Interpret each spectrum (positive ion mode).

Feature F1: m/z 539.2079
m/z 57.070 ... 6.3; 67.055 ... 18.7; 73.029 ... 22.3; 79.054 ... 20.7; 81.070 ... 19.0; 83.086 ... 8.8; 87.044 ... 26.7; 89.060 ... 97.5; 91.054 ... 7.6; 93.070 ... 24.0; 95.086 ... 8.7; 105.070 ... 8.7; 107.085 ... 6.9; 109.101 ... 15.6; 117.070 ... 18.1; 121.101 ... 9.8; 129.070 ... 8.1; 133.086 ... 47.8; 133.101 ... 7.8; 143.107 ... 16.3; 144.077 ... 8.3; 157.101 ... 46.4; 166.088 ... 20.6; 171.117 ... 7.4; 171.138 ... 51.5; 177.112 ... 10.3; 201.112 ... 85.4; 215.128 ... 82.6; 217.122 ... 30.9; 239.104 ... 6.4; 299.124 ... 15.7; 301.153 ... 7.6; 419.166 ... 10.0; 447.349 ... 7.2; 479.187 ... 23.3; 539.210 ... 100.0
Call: Losses from the precursor: C2H4O2 to 479.187. Fragments: 215.128 C11H19O4+, 201.112 C10H17O4+, 171.138 C10H19O2+, 89.060 C4H9O2+. Best ion formula, uncertain: C24H36NaO12+. (p = 0.61). RT 286 s.

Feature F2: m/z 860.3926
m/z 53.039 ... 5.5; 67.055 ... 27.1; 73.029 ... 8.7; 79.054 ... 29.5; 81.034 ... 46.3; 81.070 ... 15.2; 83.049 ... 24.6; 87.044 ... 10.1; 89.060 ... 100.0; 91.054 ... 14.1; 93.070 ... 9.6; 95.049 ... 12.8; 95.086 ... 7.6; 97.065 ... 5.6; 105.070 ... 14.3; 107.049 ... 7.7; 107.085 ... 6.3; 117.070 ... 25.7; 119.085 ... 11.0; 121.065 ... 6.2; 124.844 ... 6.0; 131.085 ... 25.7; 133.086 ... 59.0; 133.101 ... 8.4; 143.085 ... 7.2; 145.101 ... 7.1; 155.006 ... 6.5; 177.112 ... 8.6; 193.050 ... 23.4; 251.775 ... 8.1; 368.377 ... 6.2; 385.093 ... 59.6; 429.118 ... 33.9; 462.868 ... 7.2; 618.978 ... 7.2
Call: C40H62NO19+; most likely C40H58O19 as [M+NH4]+. No structure assigned. A better scan would help confirm this. (p = 0.71). RT 286 s.

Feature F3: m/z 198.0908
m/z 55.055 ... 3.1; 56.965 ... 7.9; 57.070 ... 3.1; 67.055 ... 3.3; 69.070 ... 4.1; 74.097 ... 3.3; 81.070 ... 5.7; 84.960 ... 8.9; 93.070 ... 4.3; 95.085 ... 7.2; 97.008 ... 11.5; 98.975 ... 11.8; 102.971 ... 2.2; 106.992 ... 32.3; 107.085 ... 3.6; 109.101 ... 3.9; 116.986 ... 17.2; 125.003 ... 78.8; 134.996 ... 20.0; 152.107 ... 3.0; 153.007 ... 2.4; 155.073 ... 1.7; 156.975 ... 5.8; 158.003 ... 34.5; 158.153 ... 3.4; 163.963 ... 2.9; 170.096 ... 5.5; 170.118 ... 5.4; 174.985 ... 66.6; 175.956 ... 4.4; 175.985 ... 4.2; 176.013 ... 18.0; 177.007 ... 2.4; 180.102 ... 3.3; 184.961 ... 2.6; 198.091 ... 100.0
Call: Probably not a sample metabolite as such: calcium adduct ion, CaC7H16N3O+. (p = 0.51). RT 287 s.

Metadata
Sample origin: Homo sapiens
Mass spectrometer: Q Exactive
Study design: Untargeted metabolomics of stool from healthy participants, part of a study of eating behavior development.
Material: stool
Clinical group: healthy
Method: C18 RP-UHPLC, Q Exactive, positive mode
Extract: ethanol-water (9:1)
Study: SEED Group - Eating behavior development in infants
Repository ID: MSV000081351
